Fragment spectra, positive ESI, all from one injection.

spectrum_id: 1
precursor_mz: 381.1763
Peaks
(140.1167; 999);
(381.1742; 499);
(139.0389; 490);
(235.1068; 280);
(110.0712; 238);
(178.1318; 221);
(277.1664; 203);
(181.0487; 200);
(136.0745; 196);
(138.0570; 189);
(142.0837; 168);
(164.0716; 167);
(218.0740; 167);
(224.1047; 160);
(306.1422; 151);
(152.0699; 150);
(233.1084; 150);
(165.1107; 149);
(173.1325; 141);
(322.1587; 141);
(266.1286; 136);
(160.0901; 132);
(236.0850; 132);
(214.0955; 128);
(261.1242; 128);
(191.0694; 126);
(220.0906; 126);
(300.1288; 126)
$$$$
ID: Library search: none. No formula scored well. Precursor loses C2H5NO2 to 306.1422. Fragments with one fitting formula: 173.1325 C13H17+. RT = 155 s

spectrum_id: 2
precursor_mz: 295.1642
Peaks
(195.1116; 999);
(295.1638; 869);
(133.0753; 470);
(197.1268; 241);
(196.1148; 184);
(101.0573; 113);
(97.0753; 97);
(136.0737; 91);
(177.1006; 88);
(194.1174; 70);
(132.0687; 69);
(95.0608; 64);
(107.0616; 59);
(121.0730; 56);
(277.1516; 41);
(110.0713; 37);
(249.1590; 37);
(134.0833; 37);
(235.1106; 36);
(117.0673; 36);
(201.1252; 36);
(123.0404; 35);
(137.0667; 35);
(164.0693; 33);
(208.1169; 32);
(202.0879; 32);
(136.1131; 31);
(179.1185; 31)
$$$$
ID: [M+H]+ of C15H22N2O4; probably H-Tyr-Leu-OH, CC(C)CC(NC(=O)C(N)Cc1ccc(O)cc1)C(=O)O or a near isomer. This scan alone may not settle the call. Confidence 0.73. RT = 156 s.
Peak assignments: 95.0608 C5H7N2+; 97.0753 C5H9N2+ loss of C10H14O4; 133.0753 C8H9N2+ loss of C7H14O4; 177.1006 C10H13N2O+ loss of C5H10O3; 194.1174 C11H16NO2+ loss of C4H7NO2; 195.1116 C10H15N2O2+ loss of C5H8O2; 197.1268 C10H17N2O2+ loss of C5H6O2; 295.1638 precursor

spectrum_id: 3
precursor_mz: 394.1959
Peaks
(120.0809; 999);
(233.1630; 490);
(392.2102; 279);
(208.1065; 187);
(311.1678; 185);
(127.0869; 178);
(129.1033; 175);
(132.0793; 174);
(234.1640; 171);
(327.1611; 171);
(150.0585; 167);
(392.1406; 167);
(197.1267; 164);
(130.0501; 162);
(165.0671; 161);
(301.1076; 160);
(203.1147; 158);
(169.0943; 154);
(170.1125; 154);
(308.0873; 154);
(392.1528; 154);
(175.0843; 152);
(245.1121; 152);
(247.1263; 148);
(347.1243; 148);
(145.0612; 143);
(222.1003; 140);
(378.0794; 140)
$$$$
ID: C19H28N3O6+; most likely C19H27N3O6 as [M+H]+. No structure assigned. This scan alone may not settle the call. Confidence 0.72. RT = 162 s.
Peak assignments: 120.0809 C8H10N+; 127.0869 C6H11N2O+; 130.0501 C5H8NO3+; 132.0793 C9H10N+; 145.0612 C5H9N2O3+; 197.1267 C10H17N2O2+ loss of C9H11NO4; 208.1065 C10H14N3O2+ loss of C9H14O4; 222.1003 C11H14N2O3+•; 233.1630 C14H21N2O+ loss of C5H7NO5; 245.1121 C10H17N2O5+ loss of C9H11NO; 301.1076 C17H17O5+ loss of C2H11N3O; 308.0873 C13H14N3O6+ loss of C6H14

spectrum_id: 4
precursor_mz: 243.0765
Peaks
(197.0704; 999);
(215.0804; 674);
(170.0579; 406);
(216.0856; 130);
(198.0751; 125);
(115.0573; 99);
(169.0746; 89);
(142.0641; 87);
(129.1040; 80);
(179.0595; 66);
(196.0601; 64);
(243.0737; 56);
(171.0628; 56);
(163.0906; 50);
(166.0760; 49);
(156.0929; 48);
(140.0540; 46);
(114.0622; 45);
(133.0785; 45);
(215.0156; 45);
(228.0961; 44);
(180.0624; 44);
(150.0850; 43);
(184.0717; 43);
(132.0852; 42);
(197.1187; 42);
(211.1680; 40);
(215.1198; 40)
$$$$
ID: C13H11N2O3+; most likely C13H10N2O3 as [M+H]+. No structure assigned. This scan alone may not settle the call. Confidence 0.79. RT = 163 s.
Peak assignments: 142.0641 C10H8N+ loss of C3H3NO3; 169.0746 C11H9N2+ loss of C2H2O3; 179.0595 C12H7N2+ loss of CH2O2 + H2O; 197.0704 C12H9N2O+ loss of CH2O2; 215.0804 C12H11N2O2+ loss of CO; 243.0737 precursor

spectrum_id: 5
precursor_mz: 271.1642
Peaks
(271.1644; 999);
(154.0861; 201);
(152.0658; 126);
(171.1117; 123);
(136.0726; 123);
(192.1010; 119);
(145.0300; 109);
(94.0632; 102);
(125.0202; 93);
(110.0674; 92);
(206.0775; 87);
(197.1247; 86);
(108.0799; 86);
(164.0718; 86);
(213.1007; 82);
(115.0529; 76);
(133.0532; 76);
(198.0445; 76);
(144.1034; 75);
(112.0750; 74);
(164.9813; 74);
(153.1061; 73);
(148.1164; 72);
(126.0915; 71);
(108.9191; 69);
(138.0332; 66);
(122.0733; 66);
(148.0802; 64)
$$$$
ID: Tentative composition C13H23N2O4+. This scan alone may not settle the call. RT = 164 s

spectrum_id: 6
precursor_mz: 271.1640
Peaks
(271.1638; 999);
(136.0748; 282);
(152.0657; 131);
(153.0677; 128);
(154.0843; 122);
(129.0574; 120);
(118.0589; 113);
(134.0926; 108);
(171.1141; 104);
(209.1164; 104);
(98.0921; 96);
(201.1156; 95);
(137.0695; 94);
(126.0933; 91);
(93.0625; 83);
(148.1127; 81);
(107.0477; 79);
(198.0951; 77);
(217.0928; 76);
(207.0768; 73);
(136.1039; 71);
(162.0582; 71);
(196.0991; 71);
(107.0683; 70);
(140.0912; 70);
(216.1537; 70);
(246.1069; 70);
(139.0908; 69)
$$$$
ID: Tentative composition C13H23N2O4+. This scan alone may not settle the call. RT = 166 s

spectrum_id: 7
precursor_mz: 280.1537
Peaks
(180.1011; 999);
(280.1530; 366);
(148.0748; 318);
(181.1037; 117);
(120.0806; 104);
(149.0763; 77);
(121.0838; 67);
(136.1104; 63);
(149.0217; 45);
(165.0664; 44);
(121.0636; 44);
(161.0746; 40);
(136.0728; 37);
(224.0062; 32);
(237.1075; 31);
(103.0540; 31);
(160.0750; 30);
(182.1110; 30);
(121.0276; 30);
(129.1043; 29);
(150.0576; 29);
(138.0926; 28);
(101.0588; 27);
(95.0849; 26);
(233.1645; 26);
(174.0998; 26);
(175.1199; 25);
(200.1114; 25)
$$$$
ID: Tentative composition C15H22NO4+. Confidence 0.84. RT = 167 s.
Peak assignments: 120.0806 C8H10N+ loss of C7H12O4; 121.0636 C8H9O+ loss of C7H13NO3; 148.0748 C9H10NO+ loss of C6H12O3; 180.1011 C10H14NO2+ loss of C5H8O2; 280.1530 precursor

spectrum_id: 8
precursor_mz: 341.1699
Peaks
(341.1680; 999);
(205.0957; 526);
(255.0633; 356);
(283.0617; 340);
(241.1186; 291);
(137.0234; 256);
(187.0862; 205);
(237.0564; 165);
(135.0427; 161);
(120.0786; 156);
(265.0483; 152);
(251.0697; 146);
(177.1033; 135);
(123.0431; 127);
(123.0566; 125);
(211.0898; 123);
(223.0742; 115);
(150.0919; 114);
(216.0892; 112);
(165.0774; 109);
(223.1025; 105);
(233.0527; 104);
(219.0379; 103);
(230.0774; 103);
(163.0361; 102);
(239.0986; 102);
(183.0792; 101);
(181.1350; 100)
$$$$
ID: Tentative composition C16H25N2O6+. This scan alone may not settle the call. RT = 171 s

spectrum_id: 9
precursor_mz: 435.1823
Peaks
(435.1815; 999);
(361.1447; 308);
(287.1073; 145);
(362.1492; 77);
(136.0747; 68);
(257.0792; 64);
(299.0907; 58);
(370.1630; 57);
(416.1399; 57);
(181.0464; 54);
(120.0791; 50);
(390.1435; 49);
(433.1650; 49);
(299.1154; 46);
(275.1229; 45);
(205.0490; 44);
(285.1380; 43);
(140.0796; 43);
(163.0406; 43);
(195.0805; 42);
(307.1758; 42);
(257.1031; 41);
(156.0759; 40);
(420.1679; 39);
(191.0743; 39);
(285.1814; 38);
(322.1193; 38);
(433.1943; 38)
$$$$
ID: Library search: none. No formula scored well. Fragments with one fitting formula: 156.0759 C6H10N3O2+. RT = 172 s

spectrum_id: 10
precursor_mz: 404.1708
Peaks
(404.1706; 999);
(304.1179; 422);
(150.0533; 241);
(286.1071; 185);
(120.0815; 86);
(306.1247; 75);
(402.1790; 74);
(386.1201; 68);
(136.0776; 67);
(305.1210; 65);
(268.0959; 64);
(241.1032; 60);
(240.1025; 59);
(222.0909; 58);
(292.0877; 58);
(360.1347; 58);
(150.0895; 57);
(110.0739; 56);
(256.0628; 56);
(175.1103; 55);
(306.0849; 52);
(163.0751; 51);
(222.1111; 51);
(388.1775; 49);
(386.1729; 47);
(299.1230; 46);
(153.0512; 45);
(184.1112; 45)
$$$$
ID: Tentative composition C21H26NO7+. This scan alone may not settle the call. RT = 174 s

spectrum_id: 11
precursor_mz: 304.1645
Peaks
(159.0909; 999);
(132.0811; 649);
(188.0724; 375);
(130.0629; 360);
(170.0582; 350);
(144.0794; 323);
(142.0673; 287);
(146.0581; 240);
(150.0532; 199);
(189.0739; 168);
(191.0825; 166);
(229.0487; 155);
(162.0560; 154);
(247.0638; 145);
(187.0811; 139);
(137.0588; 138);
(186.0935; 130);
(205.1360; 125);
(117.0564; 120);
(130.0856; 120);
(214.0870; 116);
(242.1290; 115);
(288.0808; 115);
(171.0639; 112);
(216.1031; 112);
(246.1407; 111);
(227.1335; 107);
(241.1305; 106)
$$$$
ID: C16H22N3O3+; most likely C16H21N3O3 as [M+H]+. No structure assigned. Confidence 0.78. RT = 175 s.
Peak assignments: 117.0564 C8H7N+•; 130.0856 C6H12NO2+ loss of C10H10N2O; 132.0811 C9H10N+ loss of C7H12N2O3; 137.0588 C8H9O2+ loss of C8H13N3O; 144.0794 C10H10N+ loss of C6H12N2O3; 159.0909 C10H11N2+ loss of C6H11NO3; 191.0825 C10H11N2O2+ loss of C6H11NO; 214.0870 C13H12NO2+ loss of C3H10N2O; 216.1031 C13H14NO2+ loss of C3H8N2O; 242.1290 C14H16N3O+ loss of C2H6O2
Possible structures (probability): tryptophylvaline, CC(C)C(NC(=O)C(N)Cc1c[nH]c2ccccc12)C(=O)O as [M+H]+, p=0.13; 2-(2-aminopentanoylamino)-3-(1H-indol-3-yl)propanoic acid, CCCC(N)C(=O)NC(Cc1c[nH]c2ccccc12)C(=O)O as [M+H]+, p=0.07; Val-trp, CC(C)C(N)C(=O)NC(Cc1c[nH]c2ccccc12)C(=O)O as [M+H]+, p=0.06; CC(=O)C=C(C)NC(Cc1c[nH]c2ccccc12)C(=O)O as [M+NH4]+, p=0.04; none of these, p=0.70

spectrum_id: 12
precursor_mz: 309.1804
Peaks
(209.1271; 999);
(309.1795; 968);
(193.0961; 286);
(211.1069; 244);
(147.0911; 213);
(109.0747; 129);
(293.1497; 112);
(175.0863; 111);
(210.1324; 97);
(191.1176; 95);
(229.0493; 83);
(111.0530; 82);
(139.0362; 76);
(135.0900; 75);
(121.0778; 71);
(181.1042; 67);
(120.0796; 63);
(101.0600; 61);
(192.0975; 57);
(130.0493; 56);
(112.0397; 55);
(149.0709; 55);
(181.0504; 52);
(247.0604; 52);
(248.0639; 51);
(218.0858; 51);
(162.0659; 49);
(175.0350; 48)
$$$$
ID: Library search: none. Ranked ion formulas (unconfirmed): C16H25N2O4+ (score 0.48, explains 69%). Fragments with one fitting formula: 147.0911 C9H11N2+, 130.0493 C5H8NO3+, 112.0397 C5H6NO2+. RT = 182 s

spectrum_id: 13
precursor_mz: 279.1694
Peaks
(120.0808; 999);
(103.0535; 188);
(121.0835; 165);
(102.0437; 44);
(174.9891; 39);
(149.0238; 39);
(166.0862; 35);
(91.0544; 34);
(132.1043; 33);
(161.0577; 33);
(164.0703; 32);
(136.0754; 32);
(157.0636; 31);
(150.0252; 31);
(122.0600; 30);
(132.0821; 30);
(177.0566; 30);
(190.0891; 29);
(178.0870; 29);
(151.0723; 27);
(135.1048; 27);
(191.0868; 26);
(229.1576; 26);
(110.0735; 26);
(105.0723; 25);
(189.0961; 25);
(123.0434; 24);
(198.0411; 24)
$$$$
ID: [M+H]+ of C15H22N2O3; a weak lead is 2-[[(2S)-2-amino-3-phenylpropanoyl]amino]hexanoic acid, CCCCC(NC(=O)C(N)Cc1ccccc1)C(=O)O or something close to it. Confidence 0.52. RT = 185 s.
Peak assignments: 103.0535 C8H7+ loss of C7H16N2O3; 120.0808 C8H10N+ loss of C7H13NO3

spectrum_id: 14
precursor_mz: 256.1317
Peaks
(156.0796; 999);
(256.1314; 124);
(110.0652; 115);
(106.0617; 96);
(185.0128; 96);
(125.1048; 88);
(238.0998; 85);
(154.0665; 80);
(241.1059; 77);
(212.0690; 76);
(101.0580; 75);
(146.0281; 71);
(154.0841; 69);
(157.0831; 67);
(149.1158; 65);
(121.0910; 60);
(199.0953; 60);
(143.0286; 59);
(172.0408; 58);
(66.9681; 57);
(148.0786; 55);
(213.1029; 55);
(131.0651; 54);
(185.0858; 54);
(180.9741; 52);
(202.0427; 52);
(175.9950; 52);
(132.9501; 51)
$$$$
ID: C16H18NO2+; most likely C16H17NO2 as [M+H]+. No structure assigned. This scan alone may not settle the call. Confidence 0.74. RT = 186 s.
Peak assignments: 156.0796 C11H10N+ loss of C5H8O2; 212.0690 C13H10NO2+ loss of C3H8; 256.1314 precursor
Possible structures for C16H17NO2 [M+H]+ (probability): tert-butyl (NE)-N-(naphthalen-1-ylmethylidene)carbamate, CC(C)(C)OC(=O)N=Cc1cccc2ccccc12, p=0.23; none of these, p=0.77

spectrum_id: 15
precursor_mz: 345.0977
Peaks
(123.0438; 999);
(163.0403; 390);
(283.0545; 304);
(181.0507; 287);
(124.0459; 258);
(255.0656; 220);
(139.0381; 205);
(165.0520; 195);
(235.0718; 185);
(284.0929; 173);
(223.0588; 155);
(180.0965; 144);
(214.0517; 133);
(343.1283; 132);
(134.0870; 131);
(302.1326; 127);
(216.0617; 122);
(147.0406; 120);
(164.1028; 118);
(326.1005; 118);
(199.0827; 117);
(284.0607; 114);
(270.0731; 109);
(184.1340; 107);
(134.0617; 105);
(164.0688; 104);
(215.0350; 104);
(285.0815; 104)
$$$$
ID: Tentative composition C18H17O7+. RT = 187 s

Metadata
Sample origin: Homo sapiens
Instrument: maXis
Study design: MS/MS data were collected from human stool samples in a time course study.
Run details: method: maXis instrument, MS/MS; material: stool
Dataset: Human Stool Study from Human Stool
Keywords: Human, Time Course, Stool
